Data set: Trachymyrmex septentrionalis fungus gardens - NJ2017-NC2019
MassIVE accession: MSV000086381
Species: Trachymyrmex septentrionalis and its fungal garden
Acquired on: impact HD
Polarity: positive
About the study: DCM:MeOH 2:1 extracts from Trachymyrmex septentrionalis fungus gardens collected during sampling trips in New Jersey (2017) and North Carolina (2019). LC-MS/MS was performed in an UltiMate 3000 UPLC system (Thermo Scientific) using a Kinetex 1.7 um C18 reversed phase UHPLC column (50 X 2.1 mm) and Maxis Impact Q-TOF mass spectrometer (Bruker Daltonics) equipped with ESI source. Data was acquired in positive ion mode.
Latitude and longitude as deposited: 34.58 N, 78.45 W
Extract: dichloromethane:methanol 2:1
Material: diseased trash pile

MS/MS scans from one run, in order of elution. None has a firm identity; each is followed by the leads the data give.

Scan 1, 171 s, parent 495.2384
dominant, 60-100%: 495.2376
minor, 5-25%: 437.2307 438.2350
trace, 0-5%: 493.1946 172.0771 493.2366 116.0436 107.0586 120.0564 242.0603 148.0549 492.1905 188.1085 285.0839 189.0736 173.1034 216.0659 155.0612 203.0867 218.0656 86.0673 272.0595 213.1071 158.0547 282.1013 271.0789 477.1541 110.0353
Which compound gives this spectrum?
Small ions: 173.1034 C6H13N4O2+, 110.0353 C4H4N3O+.

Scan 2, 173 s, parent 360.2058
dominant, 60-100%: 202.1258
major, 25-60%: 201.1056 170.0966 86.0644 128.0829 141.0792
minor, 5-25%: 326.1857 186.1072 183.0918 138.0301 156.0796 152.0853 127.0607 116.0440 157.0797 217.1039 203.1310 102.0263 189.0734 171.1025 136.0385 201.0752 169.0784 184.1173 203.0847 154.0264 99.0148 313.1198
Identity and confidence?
Small ions: 170.0966 C12H12N+, 138.0301 C5H4N3O2+.

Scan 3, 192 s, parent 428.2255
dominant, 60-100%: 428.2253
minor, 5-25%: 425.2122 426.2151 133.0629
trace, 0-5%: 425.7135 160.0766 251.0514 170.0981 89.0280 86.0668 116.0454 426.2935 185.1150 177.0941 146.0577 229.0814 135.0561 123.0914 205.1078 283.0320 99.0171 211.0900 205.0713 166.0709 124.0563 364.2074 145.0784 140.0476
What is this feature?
Neutral losses: CH2O2 + H2O to 364.2074. Small ions: 123.0914 C7H11N2+.

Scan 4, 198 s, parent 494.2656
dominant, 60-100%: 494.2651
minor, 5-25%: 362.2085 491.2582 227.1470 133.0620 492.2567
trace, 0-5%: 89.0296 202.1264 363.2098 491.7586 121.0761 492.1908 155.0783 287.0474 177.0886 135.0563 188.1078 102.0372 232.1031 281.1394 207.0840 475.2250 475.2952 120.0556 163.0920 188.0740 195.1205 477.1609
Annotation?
Small ions: 121.0761 C7H9N2+, 120.0556 C6H6N3+.

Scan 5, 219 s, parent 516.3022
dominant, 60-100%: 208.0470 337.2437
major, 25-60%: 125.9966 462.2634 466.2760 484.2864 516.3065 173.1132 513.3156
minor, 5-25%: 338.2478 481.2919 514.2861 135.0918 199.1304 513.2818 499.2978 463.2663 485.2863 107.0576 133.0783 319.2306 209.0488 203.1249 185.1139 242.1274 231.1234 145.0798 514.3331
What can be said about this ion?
Ion formula probably C22H46NO12+. This spectrum alone may not be enough to confirm it.

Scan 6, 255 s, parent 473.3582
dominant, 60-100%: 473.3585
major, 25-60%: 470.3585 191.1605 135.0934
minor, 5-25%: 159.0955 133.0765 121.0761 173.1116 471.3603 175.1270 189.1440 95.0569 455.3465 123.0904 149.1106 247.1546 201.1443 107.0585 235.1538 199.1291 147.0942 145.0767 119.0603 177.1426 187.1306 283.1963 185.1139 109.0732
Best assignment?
Neutral losses: H2O to 455.3465. Small ions: 133.0765 C8H9N2+, 121.0761 C7H9N2+, 119.0603 C7H7N2+.

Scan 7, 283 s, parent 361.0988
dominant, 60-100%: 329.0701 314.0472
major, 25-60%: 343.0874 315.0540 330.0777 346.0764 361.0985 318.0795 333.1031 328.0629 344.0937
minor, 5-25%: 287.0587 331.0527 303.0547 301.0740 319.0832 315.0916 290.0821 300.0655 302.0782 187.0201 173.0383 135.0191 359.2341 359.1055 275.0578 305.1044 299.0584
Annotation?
Neutral losses: H2O to 343.0874, CO to 333.1031, CH2O2 to 315.0916.

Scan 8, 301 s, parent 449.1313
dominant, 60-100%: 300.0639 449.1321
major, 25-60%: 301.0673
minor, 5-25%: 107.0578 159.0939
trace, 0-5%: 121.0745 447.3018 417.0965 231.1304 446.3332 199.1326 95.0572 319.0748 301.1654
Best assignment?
Formula candidates: C19H21N4O9+, score 0.36.

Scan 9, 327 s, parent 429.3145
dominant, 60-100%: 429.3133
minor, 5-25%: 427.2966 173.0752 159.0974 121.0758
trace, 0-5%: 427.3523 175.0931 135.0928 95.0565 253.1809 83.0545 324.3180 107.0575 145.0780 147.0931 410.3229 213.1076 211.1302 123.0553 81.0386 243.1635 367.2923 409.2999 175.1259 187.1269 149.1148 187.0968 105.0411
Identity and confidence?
Small ions: 123.0553 C6H7N2O+, 121.0758 C7H9N2+.

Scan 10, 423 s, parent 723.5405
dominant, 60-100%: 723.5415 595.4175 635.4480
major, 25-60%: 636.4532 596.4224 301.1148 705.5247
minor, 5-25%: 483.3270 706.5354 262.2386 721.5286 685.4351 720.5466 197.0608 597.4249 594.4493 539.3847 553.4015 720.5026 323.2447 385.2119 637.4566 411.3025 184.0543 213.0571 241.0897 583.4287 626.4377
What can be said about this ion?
No confident match or formula.
